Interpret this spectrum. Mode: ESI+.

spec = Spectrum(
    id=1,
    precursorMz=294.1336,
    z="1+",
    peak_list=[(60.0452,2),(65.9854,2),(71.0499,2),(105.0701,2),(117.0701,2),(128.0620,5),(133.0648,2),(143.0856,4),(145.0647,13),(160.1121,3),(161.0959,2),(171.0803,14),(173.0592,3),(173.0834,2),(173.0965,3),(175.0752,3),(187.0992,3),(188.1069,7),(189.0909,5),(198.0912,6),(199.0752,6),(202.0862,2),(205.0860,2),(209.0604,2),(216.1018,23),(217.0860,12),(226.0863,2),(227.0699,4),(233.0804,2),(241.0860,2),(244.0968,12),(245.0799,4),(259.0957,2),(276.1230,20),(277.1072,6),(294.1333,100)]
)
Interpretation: By mass alone: 160.1121 C11H14N+, 145.0647 C10H9O+, 143.0856 C11H11+. Elutes at 105 s.

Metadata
Organism: Epicoccum nigrum
Mass spectrometer: Q Exactive Plus
Preparation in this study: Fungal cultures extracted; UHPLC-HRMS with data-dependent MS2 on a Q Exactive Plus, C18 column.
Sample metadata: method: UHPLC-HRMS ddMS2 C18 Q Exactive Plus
Project: environmental fungi dataset 01
